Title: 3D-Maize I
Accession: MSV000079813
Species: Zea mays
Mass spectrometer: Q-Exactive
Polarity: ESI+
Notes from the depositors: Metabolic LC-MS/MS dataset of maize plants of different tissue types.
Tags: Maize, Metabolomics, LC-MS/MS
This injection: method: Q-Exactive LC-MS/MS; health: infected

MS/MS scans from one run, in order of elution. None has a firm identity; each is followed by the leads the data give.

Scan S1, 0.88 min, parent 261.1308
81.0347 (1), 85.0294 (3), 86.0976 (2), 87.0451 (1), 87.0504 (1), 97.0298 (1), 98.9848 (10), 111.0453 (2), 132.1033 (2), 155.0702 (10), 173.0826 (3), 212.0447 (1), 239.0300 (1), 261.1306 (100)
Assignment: Unassigned.

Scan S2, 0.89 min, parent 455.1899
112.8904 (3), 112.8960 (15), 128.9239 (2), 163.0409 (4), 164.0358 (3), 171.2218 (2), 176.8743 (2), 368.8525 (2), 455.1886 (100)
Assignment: Tentative composition C20H32NaO10+. Another ion of the same compound would help confirm this.

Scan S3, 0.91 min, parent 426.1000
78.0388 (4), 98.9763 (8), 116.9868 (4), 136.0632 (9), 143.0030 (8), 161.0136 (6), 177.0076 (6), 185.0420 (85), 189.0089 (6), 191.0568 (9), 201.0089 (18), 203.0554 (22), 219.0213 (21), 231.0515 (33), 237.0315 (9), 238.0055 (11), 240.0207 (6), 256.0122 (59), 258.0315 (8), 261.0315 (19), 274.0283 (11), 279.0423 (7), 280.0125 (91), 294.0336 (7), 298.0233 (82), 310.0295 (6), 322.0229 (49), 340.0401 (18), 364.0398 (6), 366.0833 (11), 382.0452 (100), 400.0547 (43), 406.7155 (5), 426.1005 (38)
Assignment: The ion is C16H21NNaO11+. This scan alone may not settle the call. Some main peaks are unassigned, so the spectrum may be mixed.

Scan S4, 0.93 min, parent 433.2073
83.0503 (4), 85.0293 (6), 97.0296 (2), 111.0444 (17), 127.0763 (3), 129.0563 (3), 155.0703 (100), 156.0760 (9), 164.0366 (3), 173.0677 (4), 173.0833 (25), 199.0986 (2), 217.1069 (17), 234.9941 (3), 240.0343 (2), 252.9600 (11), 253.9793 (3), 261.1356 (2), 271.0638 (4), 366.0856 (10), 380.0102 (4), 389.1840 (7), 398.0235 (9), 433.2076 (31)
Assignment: By mass alone: 155.0703 C8H11O3+, 111.0444 C6H7O2+.

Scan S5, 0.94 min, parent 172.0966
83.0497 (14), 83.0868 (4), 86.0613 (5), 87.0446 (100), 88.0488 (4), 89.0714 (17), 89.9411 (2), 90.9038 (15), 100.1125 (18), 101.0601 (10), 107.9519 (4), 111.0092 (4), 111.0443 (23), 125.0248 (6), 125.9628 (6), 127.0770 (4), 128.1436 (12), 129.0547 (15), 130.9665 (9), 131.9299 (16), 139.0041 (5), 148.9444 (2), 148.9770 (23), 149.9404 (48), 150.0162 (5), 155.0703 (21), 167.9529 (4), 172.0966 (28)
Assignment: Tentative composition C8H14NO3+.
Fragment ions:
m/z 83.0497 C5H7O+ loss of C3H7NO2
m/z 87.0446 C4H7O2+ loss of C4H7NO
m/z 100.1125 C6H14N+ loss of C2O3
m/z 101.0601 C5H9O2+ loss of C3H5NO
m/z 111.0443 C6H7O2+ loss of C2H7NO
m/z 129.0547 C6H9O3+ loss of C2H5N
m/z 155.0703 C8H11O3+ loss of NH3
m/z 172.0966 C8H14NO3+ precursor

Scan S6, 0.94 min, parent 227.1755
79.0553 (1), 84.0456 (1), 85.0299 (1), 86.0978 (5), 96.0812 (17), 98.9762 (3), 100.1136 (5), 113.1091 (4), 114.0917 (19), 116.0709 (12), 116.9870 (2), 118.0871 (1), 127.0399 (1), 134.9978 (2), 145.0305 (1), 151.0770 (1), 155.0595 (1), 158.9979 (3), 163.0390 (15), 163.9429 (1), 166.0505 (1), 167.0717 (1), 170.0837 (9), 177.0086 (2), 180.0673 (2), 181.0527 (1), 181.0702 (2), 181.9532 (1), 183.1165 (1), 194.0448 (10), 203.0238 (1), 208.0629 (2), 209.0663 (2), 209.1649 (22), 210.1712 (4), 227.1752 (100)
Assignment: Tentative composition C12H23N2O2+.
Fragment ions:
m/z 79.0553 C6H7+
m/z 84.0456 C4H6NO+
m/z 96.0812 C6H10N+
m/z 114.0917 C6H12NO+
m/z 116.0709 C5H10NO2+
m/z 118.0871 C5H12NO2+
m/z 209.1649 C12H21N2O+ loss of H2O
m/z 227.1752 C12H23N2O2+ precursor

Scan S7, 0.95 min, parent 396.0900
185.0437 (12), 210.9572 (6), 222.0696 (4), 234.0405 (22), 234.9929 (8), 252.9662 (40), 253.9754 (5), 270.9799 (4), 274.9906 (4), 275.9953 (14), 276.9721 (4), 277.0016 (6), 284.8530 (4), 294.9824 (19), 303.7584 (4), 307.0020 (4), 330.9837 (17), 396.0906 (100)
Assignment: Tentative composition C15H19NNaO10+. This scan alone may not settle the call.

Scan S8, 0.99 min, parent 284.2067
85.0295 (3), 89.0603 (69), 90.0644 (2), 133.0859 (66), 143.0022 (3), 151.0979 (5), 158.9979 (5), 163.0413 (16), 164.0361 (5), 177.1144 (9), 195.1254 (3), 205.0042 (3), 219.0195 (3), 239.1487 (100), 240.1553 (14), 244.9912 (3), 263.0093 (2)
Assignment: [M+NH4]+ of C12H26O6; best candidate, uncertain: 3,6,9,12,15-Pentaoxaheptadecan-1-ol, CCOCCOCCOCCOCCOCCO. This scan alone may not settle the call.
Possible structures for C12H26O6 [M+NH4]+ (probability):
3,6,9,12,15-Pentaoxaheptadecan-1-ol, CCOCCOCCOCCOCCOCCO (0.50)
none of these (0.50)
Fragment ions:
m/z 89.0603 C4H9O2+
m/z 133.0859 C6H13O3+
m/z 239.1487 C10H23O6+ loss of C2H7N

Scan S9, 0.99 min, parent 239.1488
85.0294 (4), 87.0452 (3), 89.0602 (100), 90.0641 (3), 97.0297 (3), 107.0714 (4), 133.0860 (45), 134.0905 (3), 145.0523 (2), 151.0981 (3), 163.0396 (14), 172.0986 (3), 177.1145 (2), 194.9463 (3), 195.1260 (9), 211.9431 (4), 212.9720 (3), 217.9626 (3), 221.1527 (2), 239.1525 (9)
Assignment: Tentatively pentaethylene glycol, OCCOCCOCCOCCOCCO or a related isomer (C10H22O6, [M+H]+). This scan alone may not settle the call.
Possible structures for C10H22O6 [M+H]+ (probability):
pentaethylene glycol, OCCOCCOCCOCCOCCO (0.45)
none of these (0.55)
Fragment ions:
m/z 85.0294 C4H5O2+
m/z 89.0602 C4H9O2+
m/z 133.0860 C6H13O3+

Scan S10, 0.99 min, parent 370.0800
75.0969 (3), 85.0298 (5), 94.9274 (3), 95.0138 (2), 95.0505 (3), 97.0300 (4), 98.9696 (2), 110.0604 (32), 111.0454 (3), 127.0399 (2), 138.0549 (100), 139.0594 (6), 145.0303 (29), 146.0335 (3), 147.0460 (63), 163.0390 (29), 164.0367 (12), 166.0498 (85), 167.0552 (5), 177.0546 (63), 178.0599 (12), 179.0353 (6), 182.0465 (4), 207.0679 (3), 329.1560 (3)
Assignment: By mass alone: 138.0549 C7H8NO2+, 110.0604 C6H8NO+.

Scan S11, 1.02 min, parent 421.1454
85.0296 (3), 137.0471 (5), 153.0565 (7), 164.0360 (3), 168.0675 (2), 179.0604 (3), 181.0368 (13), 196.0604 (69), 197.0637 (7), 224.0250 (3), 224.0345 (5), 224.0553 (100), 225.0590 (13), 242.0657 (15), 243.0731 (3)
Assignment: Likely COc1ccc2c(c1OC)OC(OC1OC(CO)C(O)C(O)C1O)C(=O)N2O or a close isomer (C16H21NO11, [M+NH4]+). Likely class: Organooxygen compounds.
Possible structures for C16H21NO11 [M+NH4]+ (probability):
COc1ccc2c(c1OC)OC(OC1OC(CO)C(O)C(O)C1O)C(=O)N2O (0.72)
none of these (0.28)
Fragment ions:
m/z 181.0368 C8H7NO4+•
m/z 196.0604 C9H10NO4+
m/z 224.0553 C10H10NO5+
m/z 242.0657 C10H12NO6+

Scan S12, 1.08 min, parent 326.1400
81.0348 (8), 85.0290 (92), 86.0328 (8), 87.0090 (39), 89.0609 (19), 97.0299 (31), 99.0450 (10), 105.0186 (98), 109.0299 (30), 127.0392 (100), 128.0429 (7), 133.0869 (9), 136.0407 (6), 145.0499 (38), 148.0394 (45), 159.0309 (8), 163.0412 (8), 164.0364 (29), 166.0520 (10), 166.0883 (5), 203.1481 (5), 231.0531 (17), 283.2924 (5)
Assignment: By mass alone: 145.0499 C6H9O4+, 127.0392 C6H7O3+, 105.0186 C3H5O4+, 85.0290 C4H5O2+.

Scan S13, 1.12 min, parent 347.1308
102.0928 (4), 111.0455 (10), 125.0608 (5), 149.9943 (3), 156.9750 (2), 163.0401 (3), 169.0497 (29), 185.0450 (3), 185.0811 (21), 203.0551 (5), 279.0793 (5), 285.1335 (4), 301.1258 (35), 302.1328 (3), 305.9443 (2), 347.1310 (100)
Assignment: Ion C13H24NaO9+, likely [M+Na]+ of C13H24O9; structure open. This scan alone may not settle the call.
Fragment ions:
m/z 125.0608 C7H9O2+
m/z 156.9750 C3H2NaO6+
m/z 163.0401 C9H7O3+
m/z 169.0497 C8H9O4+
m/z 185.0450 C8H9O5+
m/z 185.0811 C9H13O4+
m/z 203.0551 C8H11O6+
m/z 301.1258 C12H22NaO7+ loss of CH2O2
m/z 347.1310 C13H24NaO9+ precursor

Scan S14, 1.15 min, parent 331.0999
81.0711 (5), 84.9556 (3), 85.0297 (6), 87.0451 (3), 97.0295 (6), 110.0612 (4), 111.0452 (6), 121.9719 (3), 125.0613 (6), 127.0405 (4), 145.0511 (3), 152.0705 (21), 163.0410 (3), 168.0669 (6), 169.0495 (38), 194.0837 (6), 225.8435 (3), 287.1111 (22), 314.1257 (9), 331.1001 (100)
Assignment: Ion C12H20NaO9+, likely [M+Na]+ of C12H20O9; structure open. This scan alone may not settle the call.
Possible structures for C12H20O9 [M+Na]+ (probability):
CC(C)OC1OC(COC(=O)CC(=O)O)C(O)C(O)C1O (in silico) (0.12)
CCCOC1OC(COC(=O)CC(=O)O)C(O)C(O)C1O (in silico) (0.05)
none of these (0.83)
Fragment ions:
m/z 87.0451 C4H7O2+
m/z 97.0295 C5H5O2+
m/z 111.0452 C6H7O2+
m/z 169.0495 C8H9O4+
m/z 287.1111 C11H20NaO7+ loss of CO2
m/z 331.1001 C12H20NaO9+ precursor

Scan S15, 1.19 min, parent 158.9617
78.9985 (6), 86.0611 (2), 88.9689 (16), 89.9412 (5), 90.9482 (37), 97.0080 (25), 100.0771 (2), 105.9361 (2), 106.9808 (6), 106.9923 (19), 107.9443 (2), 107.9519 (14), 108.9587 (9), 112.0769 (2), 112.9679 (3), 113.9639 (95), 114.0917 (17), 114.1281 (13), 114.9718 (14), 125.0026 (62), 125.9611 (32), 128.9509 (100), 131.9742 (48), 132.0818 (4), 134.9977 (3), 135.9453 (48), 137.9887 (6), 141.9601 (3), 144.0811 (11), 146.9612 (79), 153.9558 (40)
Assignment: Likely inorganic or metal-containing ion.
